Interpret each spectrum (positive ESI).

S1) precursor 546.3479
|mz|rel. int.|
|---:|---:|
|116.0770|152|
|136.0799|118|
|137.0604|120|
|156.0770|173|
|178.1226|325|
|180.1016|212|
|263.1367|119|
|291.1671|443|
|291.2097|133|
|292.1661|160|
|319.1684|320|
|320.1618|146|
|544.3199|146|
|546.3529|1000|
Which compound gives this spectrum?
The ion is C30H48N3O6+. This scan alone may not settle the call. tR 4.2 min.
Assigned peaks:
- 137.0604 = C8H9O2+
- 156.0770 = C6H10N3O2+
- 178.1226 = C11H16NO+
- 180.1016 = C10H14NO2+
- 291.2097 = C22H27+
- 292.1661 = C15H22N3O3+
- 320.1618 = C16H22N3O4+
- 546.3529 = C30H48N3O6+ (precursor)

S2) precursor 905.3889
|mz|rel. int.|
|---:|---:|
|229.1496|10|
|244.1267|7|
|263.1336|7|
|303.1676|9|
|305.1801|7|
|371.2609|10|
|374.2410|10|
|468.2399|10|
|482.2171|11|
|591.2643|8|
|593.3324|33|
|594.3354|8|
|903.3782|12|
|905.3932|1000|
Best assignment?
Best ion formula, uncertain: C49H54N8NaO8+. tR 4.5 min.

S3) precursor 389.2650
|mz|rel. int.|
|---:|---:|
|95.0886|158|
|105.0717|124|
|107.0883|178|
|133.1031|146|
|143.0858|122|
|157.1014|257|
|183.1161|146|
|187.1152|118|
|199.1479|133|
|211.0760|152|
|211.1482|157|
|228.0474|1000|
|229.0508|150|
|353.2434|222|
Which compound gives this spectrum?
C24H37O4+; most likely C24H36O4 as [M+H]+. No structure assigned. Some main peaks are unassigned, so the spectrum may be mixed. tR 4.5 min.

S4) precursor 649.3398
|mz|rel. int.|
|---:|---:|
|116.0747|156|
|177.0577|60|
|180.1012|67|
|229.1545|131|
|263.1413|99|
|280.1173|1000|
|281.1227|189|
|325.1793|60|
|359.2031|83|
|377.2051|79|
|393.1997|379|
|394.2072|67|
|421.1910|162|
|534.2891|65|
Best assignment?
C32H49N4O10+; most likely C32H48N4O10 as [M+H]+. No structure assigned. tR 4.3 min.
Assigned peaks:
- 180.1012 = C10H14NO2+
- 229.1545 = C11H21N2O3+
- 263.1413 = C14H19N2O3+
- 280.1173 = C14H18NO5+
- 325.1793 = C21H25O3+
- 359.2031 = C13H31N2O9+
- 394.2072 = C17H32NO9+
- 421.1910 = C16H29N4O9+

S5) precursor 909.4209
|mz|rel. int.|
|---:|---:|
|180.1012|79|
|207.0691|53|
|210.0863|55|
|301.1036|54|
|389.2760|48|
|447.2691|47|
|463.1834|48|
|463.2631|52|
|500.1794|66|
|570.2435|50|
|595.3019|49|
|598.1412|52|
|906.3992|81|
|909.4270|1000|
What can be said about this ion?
Best ion formula, uncertain: C50H61N4O12+. Another ion of the same compound would help confirm this. tR 4.6 min.
Assigned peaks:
- 180.1012 = C10H14NO2+
- 207.0691 = C14H9NO+•
- 210.0863 = C9H12N3O3+
- 389.2760 = C18H37N4O5+
- 909.4270 = C50H61N4O12+ (precursor)

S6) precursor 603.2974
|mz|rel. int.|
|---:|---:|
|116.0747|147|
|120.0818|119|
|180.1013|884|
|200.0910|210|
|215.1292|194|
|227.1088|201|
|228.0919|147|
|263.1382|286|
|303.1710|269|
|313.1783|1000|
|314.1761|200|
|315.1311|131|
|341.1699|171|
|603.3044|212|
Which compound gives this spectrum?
C30H43N4O9+; most likely C30H42N4O9 as [M+H]+. No structure assigned. This scan alone may not settle the call. tR 4.6 min.
Assigned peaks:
- 120.0818 = C8H10N+
- 180.1013 = C10H14NO2+
- 200.0910 = C9H14NO4+
- 227.1088 = C15H15O2+
- 263.1382 = C14H19N2O3+
- 303.1710 = C17H23N2O3+
- 314.1761 = C19H24NO3+
- 315.1311 = C12H19N4O6+
- 603.3044 = C30H43N4O9+ (precursor)

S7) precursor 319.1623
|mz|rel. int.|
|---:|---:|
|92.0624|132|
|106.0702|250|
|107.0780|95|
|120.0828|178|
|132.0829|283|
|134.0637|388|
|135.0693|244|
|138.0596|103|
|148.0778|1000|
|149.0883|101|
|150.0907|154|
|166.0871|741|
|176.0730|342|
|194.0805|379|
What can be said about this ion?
Best ion formula, uncertain: C17H23N2O4+. Some main peaks are unassigned, so the spectrum may be mixed. tR 4.1 min.

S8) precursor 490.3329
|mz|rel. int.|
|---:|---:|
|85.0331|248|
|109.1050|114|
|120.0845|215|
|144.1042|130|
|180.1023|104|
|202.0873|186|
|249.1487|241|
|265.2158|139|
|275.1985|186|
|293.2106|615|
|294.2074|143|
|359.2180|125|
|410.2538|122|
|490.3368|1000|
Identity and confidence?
Formula: undetermined. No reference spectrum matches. tR 4.3 min.

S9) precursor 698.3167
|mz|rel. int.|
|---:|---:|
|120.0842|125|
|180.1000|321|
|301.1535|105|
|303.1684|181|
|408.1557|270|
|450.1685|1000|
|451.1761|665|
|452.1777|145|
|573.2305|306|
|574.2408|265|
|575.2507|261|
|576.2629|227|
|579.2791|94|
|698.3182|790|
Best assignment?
Best ion formula, uncertain: C35H48N5O8S+. tR 4.2 min.
Possible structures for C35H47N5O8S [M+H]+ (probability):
- C=CC1=C(C)C(Cc2[nH]c(Cc3[nH]c(CC4NC(=O)C(CC)=C4C)c(C)c3CCC(=O)O)c(CCC(=O)NCCS(=O)(=O)O)c2C)NC1=O (in silico), p=0.15
- something else, p=0.85
Assigned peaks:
- 120.0842 = C5H14NS+
- 698.3182 = C35H48N5O8S+ (precursor)

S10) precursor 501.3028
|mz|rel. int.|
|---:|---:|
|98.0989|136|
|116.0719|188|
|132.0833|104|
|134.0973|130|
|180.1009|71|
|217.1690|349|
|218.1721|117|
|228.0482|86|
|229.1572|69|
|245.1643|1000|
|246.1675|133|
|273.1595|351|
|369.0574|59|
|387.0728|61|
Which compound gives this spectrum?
By mass alone: 134.0973 C9H12N+, 116.0719 C5H10NO2+. Formula: undetermined. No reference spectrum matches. tR 4.5 min.

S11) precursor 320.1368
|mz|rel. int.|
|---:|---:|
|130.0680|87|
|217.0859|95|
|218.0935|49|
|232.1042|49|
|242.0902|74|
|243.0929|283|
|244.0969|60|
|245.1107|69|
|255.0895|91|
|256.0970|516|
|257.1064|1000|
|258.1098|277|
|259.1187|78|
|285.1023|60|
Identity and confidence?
Best ion formula, uncertain: C16H19FN3O3+. This scan alone may not settle the call. tR 4.1 min.
Assigned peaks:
- 217.0859 = C13H13O3+
- 243.0929 = C14H12FN2O+ (C2H7NO2 lost)
- 245.1107 = C14H14FN2O+ (C2H5NO2 lost)
- 256.0970 = C15H14NO3+ (CH5FN2 lost)
- 257.1064 = C15H15NO3+•
- 285.1023 = C16H14FN2O2+ (H2O + NH3 lost)

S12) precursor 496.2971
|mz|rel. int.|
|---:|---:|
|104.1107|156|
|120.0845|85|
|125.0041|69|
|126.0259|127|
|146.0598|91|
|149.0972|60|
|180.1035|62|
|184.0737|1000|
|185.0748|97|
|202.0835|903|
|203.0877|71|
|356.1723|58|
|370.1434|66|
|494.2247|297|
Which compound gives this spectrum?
C23H47NO8P+; most likely C23H46NO8P as [M+H]+. No structure assigned. This scan alone may not settle the call. tR 4.3 min.
Assigned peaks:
- 146.0598 = C9H8NO+
- 149.0972 = C10H13O+
- 180.1035 = C10H14NO2+
- 184.0737 = C5H15NO4P+
- 202.0835 = C5H17NO5P+

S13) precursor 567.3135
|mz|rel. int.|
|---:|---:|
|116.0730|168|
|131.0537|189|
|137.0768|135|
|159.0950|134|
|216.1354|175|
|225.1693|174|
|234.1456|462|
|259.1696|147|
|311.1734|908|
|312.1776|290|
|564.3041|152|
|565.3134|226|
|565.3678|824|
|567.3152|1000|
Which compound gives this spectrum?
Best ion formula, uncertain: C30H47O10+. Another ion of the same compound would help confirm this. Some main peaks are unassigned, so the spectrum may be mixed. tR 4.5 min.

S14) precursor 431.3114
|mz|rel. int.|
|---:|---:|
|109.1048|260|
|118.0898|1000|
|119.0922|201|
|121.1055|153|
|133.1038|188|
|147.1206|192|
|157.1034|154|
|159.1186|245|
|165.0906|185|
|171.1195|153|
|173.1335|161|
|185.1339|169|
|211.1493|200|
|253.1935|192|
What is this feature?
The ion is C27H43O4+. This scan alone may not settle the call. Some main peaks are unassigned, so the spectrum may be mixed. tR 4.6 min.

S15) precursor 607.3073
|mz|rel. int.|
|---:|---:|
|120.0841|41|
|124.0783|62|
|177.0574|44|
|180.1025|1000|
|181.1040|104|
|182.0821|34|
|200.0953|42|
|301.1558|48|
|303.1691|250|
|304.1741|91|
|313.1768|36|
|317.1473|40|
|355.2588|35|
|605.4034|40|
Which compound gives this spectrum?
C33H43N4O7+; most likely C33H42N4O7 as [M+H]+. No structure assigned. Likely class: Tetrapyrroles and derivatives. tR 4.6 min.
Assigned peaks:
- 180.1025 = C10H14NO2+
- 301.1558 = C17H21N2O3+
- 317.1473 = C12H21N4O6+

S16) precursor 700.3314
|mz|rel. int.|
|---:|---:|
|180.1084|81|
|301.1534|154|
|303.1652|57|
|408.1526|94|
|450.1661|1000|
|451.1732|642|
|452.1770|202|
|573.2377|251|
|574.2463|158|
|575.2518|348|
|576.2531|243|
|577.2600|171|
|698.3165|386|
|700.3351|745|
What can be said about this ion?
Tentatively CC(CCC(=O)NCCS(=O)(=O)O)C1CCC2C3C(O)CC4CC(OC5OC(CO)C(O)C(O)C5O)CCC4(C)C3CC(O)C12C or a related isomer (C32H55NO12S, [M+Na]+). Likely class: Steroids and steroid derivatives. Another ion of the same compound would help confirm this. tR 4.3 min.
Assigned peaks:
- 301.1534 = C14H23NO6+•
- 450.1661 = C15H32NO12S+
- 700.3351 = C32H55NNaO12S+ (precursor)

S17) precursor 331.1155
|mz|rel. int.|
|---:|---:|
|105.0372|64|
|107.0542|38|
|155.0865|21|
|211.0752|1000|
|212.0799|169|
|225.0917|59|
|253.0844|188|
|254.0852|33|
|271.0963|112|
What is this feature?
Best ion formula, uncertain: C18H19O6+. tR 4.5 min.
Possible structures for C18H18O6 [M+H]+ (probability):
- O=C(O)CCc1ccc(O)c(-c2cc(CCC(=O)O)ccc2O)c1, p=0.30
- O=C(O)CCc1ccc(Oc2cc(CCC(=O)O)ccc2O)cc1, p=0.15
- something else, p=0.55
Assigned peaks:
- 211.0752 = C14H11O2+
- 225.0917 = C15H13O2+
- 253.0844 = C16H13O3+ (C2H6O3 lost)
- 271.0963 = C16H15O4+ (C2H4O2 lost)

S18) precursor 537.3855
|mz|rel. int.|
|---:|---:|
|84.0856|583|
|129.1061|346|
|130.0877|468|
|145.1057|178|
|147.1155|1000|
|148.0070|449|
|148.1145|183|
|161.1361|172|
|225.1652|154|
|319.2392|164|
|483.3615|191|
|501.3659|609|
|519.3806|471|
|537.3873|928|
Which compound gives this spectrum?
C30H53N2O6+; most likely C30H52N2O6 as [M+H]+. No structure assigned. tR 4.1 min.

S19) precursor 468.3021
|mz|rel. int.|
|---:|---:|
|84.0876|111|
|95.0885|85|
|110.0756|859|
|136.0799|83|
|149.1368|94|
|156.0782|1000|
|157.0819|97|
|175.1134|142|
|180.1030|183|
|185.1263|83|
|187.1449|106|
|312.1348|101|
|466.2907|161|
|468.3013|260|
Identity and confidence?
C24H42N3O6+; most likely C24H41N3O6 as [M+H]+. No structure assigned. tR 4.2 min.

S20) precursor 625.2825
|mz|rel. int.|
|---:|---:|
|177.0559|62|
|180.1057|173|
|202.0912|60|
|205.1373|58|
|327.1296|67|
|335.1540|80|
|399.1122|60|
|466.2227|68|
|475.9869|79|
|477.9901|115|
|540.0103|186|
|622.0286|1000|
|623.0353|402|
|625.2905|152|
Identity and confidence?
Best ion formula, uncertain: C30H42N4NaO9+. Another ion of the same compound would help confirm this. Some main peaks are unassigned, so the spectrum may be mixed. tR 4.6 min.

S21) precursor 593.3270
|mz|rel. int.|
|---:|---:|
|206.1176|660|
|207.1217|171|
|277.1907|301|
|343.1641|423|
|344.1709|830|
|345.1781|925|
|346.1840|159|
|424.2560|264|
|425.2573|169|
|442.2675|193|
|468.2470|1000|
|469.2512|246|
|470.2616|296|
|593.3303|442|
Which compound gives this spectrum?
C33H45N4O6+; most likely C33H44N4O6 as [M+H]+. No structure assigned. Likely class: Tetrapyrroles and derivatives. tR 4.4 min.
Possible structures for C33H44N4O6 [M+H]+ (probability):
- CCC1=C(C)C(=O)NC1CC1=NC(=Cc2[nH]c(CC3NC(=O)C(CC)C3C)c(C)c2CCC(=O)O)C(CCC(=O)O)=C1C (in silico), p=0.12
- CCC=C(C)C(Cc1[nH]c(C=C2N=C(CC3NC(=O)C(C)=C3CC)C(C)=C2CCC(=O)O)c(CCC(=O)O)c1C)NC=O, p=0.04
- something else, p=0.84
Assigned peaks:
- 206.1176 = C12H16NO2+
- 277.1907 = C16H25N2O2+
- 344.1709 = C14H24N4O6+•
- 345.1781 = C14H25N4O6+
- 424.2560 = C22H36N2O6+•
- 442.2675 = C25H36N3O4+
- 468.2470 = C26H34N3O5+
- 593.3303 = C33H45N4O6+ (precursor)

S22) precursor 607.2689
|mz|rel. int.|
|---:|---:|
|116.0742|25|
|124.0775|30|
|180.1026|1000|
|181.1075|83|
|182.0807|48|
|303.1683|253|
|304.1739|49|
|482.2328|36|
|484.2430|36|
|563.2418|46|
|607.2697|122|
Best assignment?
Best ion formula, uncertain: C30H40N4NaO8+. Another ion of the same compound would help confirm this. tR 4.6 min.
Assigned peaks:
- 180.1026 = C10H14NO2+
- 182.0807 = C9H12NO3+
- 563.2418 = C29H36N2NaO8+ (CH4N2 lost)
- 607.2697 = C30H40N4NaO8+ (precursor)

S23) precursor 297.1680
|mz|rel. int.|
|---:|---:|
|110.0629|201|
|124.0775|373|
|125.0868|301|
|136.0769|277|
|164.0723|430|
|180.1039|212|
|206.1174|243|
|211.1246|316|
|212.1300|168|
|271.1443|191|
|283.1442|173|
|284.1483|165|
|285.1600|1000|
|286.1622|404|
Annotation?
By mass alone: 136.0769 C8H10NO+. Formula: undetermined. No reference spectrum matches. tR 4.4 min.

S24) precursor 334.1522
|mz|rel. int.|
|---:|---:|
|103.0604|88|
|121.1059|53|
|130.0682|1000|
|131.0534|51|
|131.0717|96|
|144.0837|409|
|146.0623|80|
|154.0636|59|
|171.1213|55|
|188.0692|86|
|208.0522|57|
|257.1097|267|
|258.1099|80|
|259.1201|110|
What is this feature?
The ion is C20H20N3O2+. This scan alone may not settle the call. Some main peaks are unassigned, so the spectrum may be mixed. tR 4.2 min.

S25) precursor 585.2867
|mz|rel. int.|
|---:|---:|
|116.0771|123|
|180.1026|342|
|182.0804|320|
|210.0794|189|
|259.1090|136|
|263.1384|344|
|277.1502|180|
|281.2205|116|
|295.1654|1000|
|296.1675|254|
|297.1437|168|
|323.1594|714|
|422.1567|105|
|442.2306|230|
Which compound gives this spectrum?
C30H41N4O8+; most likely C30H40N4O8 as [M+H]+. No structure assigned. This scan alone may not settle the call. tR 4.6 min.
Assigned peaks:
- 180.1026 = C10H14NO2+
- 210.0794 = C13H10N2O+•
- 259.1090 = C14H15N2O3+
- 263.1384 = C14H19N2O3+
- 277.1502 = C10H21N4O5+
- 281.2205 = C11H29N4O4+
- 295.1654 = C15H23N2O4+
- 297.1437 = C14H21N2O5+
- 323.1594 = C16H23N2O5+
- 422.1567 = C19H24N3O8+
- 442.2306 = C21H34N2O8+•

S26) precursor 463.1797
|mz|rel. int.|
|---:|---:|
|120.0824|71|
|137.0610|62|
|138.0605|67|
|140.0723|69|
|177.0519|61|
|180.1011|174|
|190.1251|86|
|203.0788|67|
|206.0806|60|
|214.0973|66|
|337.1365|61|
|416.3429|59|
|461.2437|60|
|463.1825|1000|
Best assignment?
Tentatively Diferuloyl putrescine, COc1cc(C=CC(=O)NCCCCNC(=O)C=Cc2ccc(O)c(OC)c2)ccc1O or a related isomer (C24H28N2O6, [M+Na]+). Another ion of the same compound would help confirm this. tR 4.3 min.
Assigned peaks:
- 137.0610 = C8H9O2+
- 203.0788 = C9H12N2NaO2+
- 214.0973 = C12H15NaO2+•
- 463.1825 = C24H28N2NaO6+ (precursor)

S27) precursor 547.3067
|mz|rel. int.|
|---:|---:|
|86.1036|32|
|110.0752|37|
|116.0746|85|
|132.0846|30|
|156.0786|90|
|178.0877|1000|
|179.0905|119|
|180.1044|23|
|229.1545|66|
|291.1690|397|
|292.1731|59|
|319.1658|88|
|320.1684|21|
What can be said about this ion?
C28H43N4O7+; most likely C28H42N4O7 as [M+H]+. No structure assigned. tR 4.1 min.
Assigned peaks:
- 178.0877 = C10H12NO2+
- 229.1545 = C11H21N2O3+
- 319.1658 = C17H23N2O4+

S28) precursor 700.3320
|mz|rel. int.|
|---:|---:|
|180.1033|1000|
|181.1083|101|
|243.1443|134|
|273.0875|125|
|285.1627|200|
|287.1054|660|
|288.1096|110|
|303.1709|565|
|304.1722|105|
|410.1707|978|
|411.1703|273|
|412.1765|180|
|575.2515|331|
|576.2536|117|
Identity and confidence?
C35H50N5O8S+; most likely C35H49N5O8S as [M+H]+. No structure assigned. Likely class: Tetrapyrroles and derivatives. tR 4.7 min.
Possible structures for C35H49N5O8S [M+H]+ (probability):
- CCC1=C(C)C(Cc2[nH]c(Cc3[nH]c(CC4NC(=O)C(C)=C4CC)c(C)c3CCC(=O)O)c(CCC(=O)NCCS(=O)(=O)O)c2C)NC1=O (in silico), p=0.06
- CCC1=C(C)C(Cc2[nH]c(Cc3[nH]c(CC4NC(=O)C(C)=C4CC)c(C)c3CCC(=O)NCCS(=O)(=O)O)c(CCC(=O)O)c2C)NC1=O (in silico), p=0.05
- something else, p=0.89
Assigned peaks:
- 180.1033 = C10H14NO2+
- 243.1443 = C10H19N4O3+
- 303.1709 = C17H23N2O3+
- 411.1703 = C18H27N4O5S+

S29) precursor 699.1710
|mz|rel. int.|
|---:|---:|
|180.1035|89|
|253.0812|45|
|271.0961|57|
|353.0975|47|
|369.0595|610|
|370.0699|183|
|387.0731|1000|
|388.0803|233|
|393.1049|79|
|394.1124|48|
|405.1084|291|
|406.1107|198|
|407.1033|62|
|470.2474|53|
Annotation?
Best ion formula, uncertain: C30H35O19+. This scan alone may not settle the call. tR 4.5 min.
Assigned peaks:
- 271.0961 = C16H15O4+
- 369.0595 = C19H13O8+
- 370.0699 = C19H14O8+•
- 387.0731 = C19H15O9+
- 388.0803 = C19H16O9+•
- 393.1049 = C15H21O12+
- 406.1107 = C16H22O12+•
- 407.1033 = C12H23O15+

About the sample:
Species: Mus musculus
Acquired on: maXis 4G
Preparation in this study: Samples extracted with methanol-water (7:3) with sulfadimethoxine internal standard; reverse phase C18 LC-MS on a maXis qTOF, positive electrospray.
Material: feces
Time: time point 1
Treatment: taurocholic acid gavage
Extract: methanol-water (7:3)
Project: Bile acids gavage experiment
